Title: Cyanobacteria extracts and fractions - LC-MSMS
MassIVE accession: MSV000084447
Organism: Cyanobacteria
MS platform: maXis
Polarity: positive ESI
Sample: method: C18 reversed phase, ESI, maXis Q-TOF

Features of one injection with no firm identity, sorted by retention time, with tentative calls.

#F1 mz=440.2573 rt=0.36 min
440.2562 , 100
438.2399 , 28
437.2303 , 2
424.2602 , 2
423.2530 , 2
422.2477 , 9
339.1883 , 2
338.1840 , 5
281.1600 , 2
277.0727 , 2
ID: Neutral losses: H2O to 422.2477. Candidate ion formulas, none certain: C23H39NO5P+, score 0.63; C25H34N3O4+, score 0.37. If right, neutral C23H38NO5P, [M+H]+. Under C23H39NO5P+: fragment formulas: 422.2477 C23H37NO4P+, 338.1840 C18H29NO3P+.

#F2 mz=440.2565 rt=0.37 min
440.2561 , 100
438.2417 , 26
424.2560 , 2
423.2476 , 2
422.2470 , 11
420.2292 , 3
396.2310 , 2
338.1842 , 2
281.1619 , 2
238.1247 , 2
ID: Neutral losses: H2O to 422.2470. Candidate ion formulas, none certain: C25H34N3O4+, score 0.79. If right, neutral C25H33N3O4, [M+H]+. Under C25H34N3O4+: fragment formulas: 422.2470 C25H32N3O3+, 396.2310 C23H30N3O3+, 338.1842 C20H24N3O2+, 238.1247 C16H16NO+.

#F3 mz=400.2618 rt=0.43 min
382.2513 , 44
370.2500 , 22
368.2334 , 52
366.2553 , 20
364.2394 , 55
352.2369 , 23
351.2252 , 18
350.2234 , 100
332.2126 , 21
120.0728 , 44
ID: Neutral losses: H2O to 382.2513, CH2O to 370.2500, CH4O to 368.2334, 2 H2O to 364.2394. Candidate ion formulas, none certain: C23H34N3O3+, score 0.65. If right, neutral C23H33N3O3, [M+H]+. Under C23H34N3O3+: fragment formulas: 382.2513 C23H32N3O2+, 370.2500 C22H32N3O2+, 368.2334 C22H30N3O2+, 364.2394 C23H30N3O+, 352.2369 C22H30N3O+, 350.2234 C22H28N3O+, 332.2126 C22H26N3+.

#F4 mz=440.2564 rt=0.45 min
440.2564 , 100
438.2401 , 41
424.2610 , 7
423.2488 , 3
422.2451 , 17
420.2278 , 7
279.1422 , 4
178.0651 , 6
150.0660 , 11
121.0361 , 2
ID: Neutral losses: H2O to 422.2451. Candidate ion formulas, none certain: C25H34N3O4+, score 0.77. If right, neutral C25H33N3O4, [M+H]+. Under C25H34N3O4+: fragments: 422.2451 C25H32N3O3+, 178.0651 C13H8N+, 150.0660 C7H8N3O+.

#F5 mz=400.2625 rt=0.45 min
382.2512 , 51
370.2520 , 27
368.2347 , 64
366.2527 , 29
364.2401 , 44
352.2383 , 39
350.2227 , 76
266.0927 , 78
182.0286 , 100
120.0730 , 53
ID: Neutral losses: H2O to 382.2512, CH2O to 370.2520, CH4O to 368.2347, 2 H2O to 364.2401.

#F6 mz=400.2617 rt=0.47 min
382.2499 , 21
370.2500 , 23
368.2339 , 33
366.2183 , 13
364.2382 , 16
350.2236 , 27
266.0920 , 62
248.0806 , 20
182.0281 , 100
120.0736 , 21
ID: Neutral losses: H2O to 382.2499, CH2O to 370.2500, CH4O to 368.2339, 2 H2O to 364.2382.

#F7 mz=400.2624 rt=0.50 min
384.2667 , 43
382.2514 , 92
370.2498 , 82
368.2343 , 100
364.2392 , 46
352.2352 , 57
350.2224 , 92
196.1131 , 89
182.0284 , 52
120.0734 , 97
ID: Neutral losses: H2O to 382.2514, CH2O to 370.2498, CH4O to 368.2343, 2 H2O to 364.2392.

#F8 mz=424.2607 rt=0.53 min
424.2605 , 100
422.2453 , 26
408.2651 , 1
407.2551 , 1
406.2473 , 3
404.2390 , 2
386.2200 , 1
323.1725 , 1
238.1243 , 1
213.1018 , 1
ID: Neutral losses: H2O to 406.2473. Candidate ion formulas, none certain: C25H34N3O3+, score 0.75. If right, neutral C25H33N3O3, [M+H]+.

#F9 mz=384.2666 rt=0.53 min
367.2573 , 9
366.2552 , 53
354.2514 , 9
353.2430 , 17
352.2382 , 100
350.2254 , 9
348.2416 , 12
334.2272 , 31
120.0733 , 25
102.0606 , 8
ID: Neutral losses: H2O to 366.2552, CH4O to 352.2382, 2 H2O to 348.2416. Candidate ion formulas, none certain: C23H34N3O2+, score 0.64. If right, neutral C23H33N3O2, [M+H]+. Under C23H34N3O2+: fragment formulas: 366.2552 C23H32N3O+, 354.2514 C22H32N3O+, 352.2382 C22H30N3O+, 350.2254 C22H28N3O+, 348.2416 C23H30N3+, 334.2272 C22H28N3+.

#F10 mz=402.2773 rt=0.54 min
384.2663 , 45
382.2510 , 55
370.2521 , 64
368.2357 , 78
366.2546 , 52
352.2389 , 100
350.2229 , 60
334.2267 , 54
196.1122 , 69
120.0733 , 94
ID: Neutral losses: H2O to 384.2663, CH4O to 370.2521, 2 H2O to 366.2546.

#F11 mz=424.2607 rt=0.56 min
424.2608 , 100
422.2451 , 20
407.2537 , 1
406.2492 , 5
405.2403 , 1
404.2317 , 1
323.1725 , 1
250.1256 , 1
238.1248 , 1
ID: Neutral losses: H2O to 406.2492. Candidate ion formulas, none certain: C25H34N3O3+, score 0.84. If right, neutral C25H33N3O3, [M+H]+. Under C25H34N3O3+: assigned ions: 406.2492 C25H32N3O2+, 323.1725 C20H23N2O2+, 238.1248 C16H16NO+.

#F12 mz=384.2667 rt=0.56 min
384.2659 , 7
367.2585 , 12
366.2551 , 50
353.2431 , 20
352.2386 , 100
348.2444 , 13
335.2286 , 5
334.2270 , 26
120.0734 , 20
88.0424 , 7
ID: Neutral losses: H2O to 366.2551, CH4O to 352.2386, 2 H2O to 348.2444.

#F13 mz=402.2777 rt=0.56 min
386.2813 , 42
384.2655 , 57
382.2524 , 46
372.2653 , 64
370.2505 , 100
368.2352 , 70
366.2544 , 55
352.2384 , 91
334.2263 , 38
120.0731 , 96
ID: Neutral losses: H2O to 384.2655, CH2O to 372.2653, CH4O to 370.2505, 2 H2O to 366.2544.

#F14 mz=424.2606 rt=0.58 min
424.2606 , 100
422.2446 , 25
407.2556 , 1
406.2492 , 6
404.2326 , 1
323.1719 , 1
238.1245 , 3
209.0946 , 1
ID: Neutral losses: H2O to 406.2492. Candidate ion formulas, none certain: C25H34N3O3+, score 0.82. If right, neutral C25H33N3O3, [M+H]+. Under C25H34N3O3+: fragments: 406.2492 C25H32N3O2+, 238.1245 C16H16NO+.

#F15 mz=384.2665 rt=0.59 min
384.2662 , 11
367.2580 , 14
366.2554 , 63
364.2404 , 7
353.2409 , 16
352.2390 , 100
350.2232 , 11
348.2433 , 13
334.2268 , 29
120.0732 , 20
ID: Neutral losses: H2O to 366.2554, CH4O to 352.2390, 2 H2O to 348.2433. Candidate ion formulas, none certain: C23H34N3O2+, score 0.78. If right, neutral C23H33N3O2, [M+H]+. Under C23H34N3O2+: main product ions: 366.2554 C23H32N3O+, 352.2390 C22H30N3O+, 350.2232 C22H28N3O+, 348.2433 C23H30N3+, 334.2268 C22H28N3+.

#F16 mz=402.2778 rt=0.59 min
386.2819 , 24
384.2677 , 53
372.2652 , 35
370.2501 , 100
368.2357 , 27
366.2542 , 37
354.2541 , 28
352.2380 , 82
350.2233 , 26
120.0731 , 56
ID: Neutral losses: H2O to 384.2677, CH2O to 372.2652, CH4O to 370.2501, 2 H2O to 366.2542.

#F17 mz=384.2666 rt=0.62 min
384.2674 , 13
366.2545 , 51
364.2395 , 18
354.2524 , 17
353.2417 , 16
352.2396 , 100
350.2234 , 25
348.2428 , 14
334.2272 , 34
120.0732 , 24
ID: Neutral losses: H2O to 366.2545, CH2O to 354.2524, CH4O to 352.2396, 2 H2O to 348.2428.

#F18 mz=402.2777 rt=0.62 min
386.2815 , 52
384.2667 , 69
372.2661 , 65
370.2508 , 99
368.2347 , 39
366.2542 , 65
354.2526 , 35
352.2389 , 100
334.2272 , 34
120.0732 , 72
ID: Neutral losses: H2O to 384.2667, CH2O to 372.2661, CH4O to 370.2508, 2 H2O to 366.2542.

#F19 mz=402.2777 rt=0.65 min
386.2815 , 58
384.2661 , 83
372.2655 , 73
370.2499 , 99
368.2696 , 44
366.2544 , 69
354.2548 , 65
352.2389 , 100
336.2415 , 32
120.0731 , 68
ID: Neutral losses: H2O to 384.2661, CH2O to 372.2655, CH4O to 370.2499, 2 H2O to 366.2544. Candidate ion formulas, none certain: C23H36N3O3+, score 0.47.

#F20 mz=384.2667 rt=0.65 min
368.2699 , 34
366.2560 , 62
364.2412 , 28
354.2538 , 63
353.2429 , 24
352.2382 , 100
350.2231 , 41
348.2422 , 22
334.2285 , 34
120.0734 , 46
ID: Neutral losses: H2O to 366.2560, CH2O to 354.2538, CH4O to 352.2382, 2 H2O to 348.2422. Candidate ion formulas, none certain: C23H34N3O2+, score 0.64. If right, neutral C23H33N3O2, [M+H]+. Under C23H34N3O2+: assigned ions: 366.2560 C23H32N3O+, 354.2538 C22H32N3O+, 352.2382 C22H30N3O+, 350.2231 C22H28N3O+, 348.2422 C23H30N3+, 334.2285 C22H28N3+.

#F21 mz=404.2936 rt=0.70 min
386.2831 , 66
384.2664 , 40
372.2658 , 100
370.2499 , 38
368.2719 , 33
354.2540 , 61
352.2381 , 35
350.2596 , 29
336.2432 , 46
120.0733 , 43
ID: Neutral losses: H2O to 386.2831, CH4O to 372.2658, 2 H2O to 368.2719, 3 H2O to 350.2596. Candidate ion formulas, none certain: C23H38N3O3+, score 0.63; C21H43NO4P+, score 0.31. If right, neutral C23H37N3O3, [M+H]+. Under C23H38N3O3+: assigned ions: 386.2831 C23H36N3O2+, 372.2658 C22H34N3O2+, 370.2499 C22H32N3O2+, 368.2719 C23H34N3O+, 354.2540 C22H32N3O+, 352.2381 C22H30N3O+, 350.2596 C23H32N3+, 336.2432 C22H30N3+.

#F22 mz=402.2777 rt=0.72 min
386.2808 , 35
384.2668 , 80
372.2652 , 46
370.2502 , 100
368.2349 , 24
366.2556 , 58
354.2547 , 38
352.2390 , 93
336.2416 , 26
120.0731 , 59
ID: Neutral losses: H2O to 384.2668, CH2O to 372.2652, CH4O to 370.2502, 2 H2O to 366.2556. Candidate ion formulas, none certain: C23H36N3O3+, score 0.60. If right, neutral C23H35N3O3, [M+H]+. Under C23H36N3O3+: assigned ions: 384.2668 C23H34N3O2+, 372.2652 C22H34N3O2+, 370.2502 C22H32N3O2+, 368.2349 C22H30N3O2+, 366.2556 C23H32N3O+, 354.2547 C22H32N3O+, 352.2390 C22H30N3O+, 336.2416 C22H30N3+.

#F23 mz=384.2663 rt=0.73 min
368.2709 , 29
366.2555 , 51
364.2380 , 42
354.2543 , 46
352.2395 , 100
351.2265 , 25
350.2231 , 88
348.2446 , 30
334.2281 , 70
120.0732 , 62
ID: Neutral losses: H2O to 366.2555, CH2O to 354.2543, CH4O to 352.2395, 2 H2O to 348.2446. Candidate ion formulas, none certain: C23H34N3O2+, score 0.66. If right, neutral C23H33N3O2, [M+H]+. Under C23H34N3O2+: fragment formulas: 366.2555 C23H32N3O+, 354.2543 C22H32N3O+, 352.2395 C22H30N3O+, 350.2231 C22H28N3O+, 348.2446 C23H30N3+, 334.2281 C22H28N3+.

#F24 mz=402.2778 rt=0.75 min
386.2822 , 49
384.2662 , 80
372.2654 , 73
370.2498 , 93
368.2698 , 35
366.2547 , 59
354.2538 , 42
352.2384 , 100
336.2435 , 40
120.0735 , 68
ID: Neutral losses: H2O to 384.2662, CH2O to 372.2654, CH4O to 370.2498, 2 H2O to 366.2547. Candidate ion formulas, none certain: C23H36N3O3+, score 0.51; C21H41NO4P+, score 0.46. If right, neutral C23H35N3O3, [M+H]+. Under C23H36N3O3+: fragment formulas: 384.2662 C23H34N3O2+, 372.2654 C22H34N3O2+, 370.2498 C22H32N3O2+, 366.2547 C23H32N3O+, 354.2538 C22H32N3O+, 352.2384 C22H30N3O+, 336.2435 C22H30N3+.

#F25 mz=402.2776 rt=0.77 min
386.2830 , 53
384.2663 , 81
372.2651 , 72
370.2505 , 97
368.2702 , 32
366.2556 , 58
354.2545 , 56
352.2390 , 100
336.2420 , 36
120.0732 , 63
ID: Neutral losses: H2O to 384.2663, CH2O to 372.2651, CH4O to 370.2505, 2 H2O to 366.2556. Candidate ion formulas, none certain: C23H36N3O3+, score 0.64. If right, neutral C23H35N3O3, [M+H]+. Under C23H36N3O3+: fragment formulas: 384.2663 C23H34N3O2+, 372.2651 C22H34N3O2+, 370.2505 C22H32N3O2+, 366.2556 C23H32N3O+, 354.2545 C22H32N3O+, 352.2390 C22H30N3O+, 336.2420 C22H30N3+.

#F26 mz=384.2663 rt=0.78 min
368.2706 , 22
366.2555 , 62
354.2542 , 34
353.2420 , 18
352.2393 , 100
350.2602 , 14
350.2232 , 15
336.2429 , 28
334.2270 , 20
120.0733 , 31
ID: Neutral losses: H2O to 366.2555, CH2O to 354.2542, CH4O to 352.2393. Candidate ion formulas, none certain: C23H34N3O2+, score 0.71. If right, neutral C23H33N3O2, [M+H]+. Under C23H34N3O2+: fragment formulas: 366.2555 C23H32N3O+, 354.2542 C22H32N3O+, 352.2393 C22H30N3O+, 350.2232 C22H28N3O+, 336.2429 C22H30N3+, 334.2270 C22H28N3+.

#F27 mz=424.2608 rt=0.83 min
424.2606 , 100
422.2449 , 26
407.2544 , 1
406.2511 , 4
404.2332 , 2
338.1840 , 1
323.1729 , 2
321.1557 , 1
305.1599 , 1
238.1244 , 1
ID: Neutral losses: H2O to 406.2511. Candidate ion formulas, none certain: C25H34N3O3+, score 0.83. If right, neutral C25H33N3O3, [M+H]+. Under C25H34N3O3+: peaks explained: 406.2511 C25H32N3O2+, 323.1729 C20H23N2O2+.

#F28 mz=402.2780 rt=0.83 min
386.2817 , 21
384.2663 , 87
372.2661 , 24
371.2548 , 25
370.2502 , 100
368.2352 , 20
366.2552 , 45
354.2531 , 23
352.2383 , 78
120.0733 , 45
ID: Neutral losses: H2O to 384.2663, CH2O to 372.2661, CH4O to 370.2502, 2 H2O to 366.2552. Candidate ion formulas, none certain: C23H36N3O3+, score 0.27.

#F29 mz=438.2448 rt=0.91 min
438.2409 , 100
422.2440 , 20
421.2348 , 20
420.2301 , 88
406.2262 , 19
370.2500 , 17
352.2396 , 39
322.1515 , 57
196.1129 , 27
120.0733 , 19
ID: Neutral losses: H2O to 420.2301, C3H2O3 to 352.2396. Candidate ion formulas, none certain: C22H36N3O4S+, score 0.08.

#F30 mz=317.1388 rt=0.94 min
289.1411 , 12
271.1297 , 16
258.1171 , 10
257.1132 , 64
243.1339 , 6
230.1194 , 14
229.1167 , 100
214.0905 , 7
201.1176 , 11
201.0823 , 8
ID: Neutral losses: CO to 289.1411, CH2O2 to 271.1297.

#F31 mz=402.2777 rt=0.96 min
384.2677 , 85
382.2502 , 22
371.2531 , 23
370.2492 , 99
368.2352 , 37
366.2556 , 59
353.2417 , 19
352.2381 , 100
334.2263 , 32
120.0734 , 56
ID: Neutral losses: H2O to 384.2677, CH4O to 370.2492, 2 H2O to 366.2556. Candidate ion formulas, none certain: C23H36N3O3+, score 0.55. If right, neutral C23H35N3O3, [M+H]+. Under C23H36N3O3+: assigned ions: 384.2677 C23H34N3O2+, 370.2492 C22H32N3O2+, 368.2352 C22H30N3O2+, 366.2556 C23H32N3O+, 352.2381 C22H30N3O+, 334.2263 C22H28N3+.

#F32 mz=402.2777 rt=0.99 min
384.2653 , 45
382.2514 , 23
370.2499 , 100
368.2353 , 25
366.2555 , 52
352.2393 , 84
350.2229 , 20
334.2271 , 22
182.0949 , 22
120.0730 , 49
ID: Neutral losses: H2O to 384.2653, CH4O to 370.2499, 2 H2O to 366.2555. Candidate ion formulas, none certain: C23H36N3O3+, score 0.47.

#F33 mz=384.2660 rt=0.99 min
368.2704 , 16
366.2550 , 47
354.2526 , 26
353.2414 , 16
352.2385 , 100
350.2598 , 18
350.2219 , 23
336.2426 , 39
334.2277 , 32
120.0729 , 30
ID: Neutral losses: H2O to 366.2550, CH2O to 354.2526, CH4O to 352.2385. Candidate ion formulas, none certain: C23H34N3O2+, score 0.61. If right, neutral C23H33N3O2, [M+H]+. Under C23H34N3O2+: fragments: 366.2550 C23H32N3O+, 354.2526 C22H32N3O+, 352.2385 C22H30N3O+, 350.2219 C22H28N3O+, 336.2426 C22H30N3+, 334.2277 C22H28N3+.

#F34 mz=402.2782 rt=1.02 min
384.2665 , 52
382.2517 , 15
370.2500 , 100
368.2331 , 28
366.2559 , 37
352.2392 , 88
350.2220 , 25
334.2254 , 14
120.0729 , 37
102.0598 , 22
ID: Neutral losses: H2O to 384.2665, CH4O to 370.2500, 2 H2O to 366.2559.
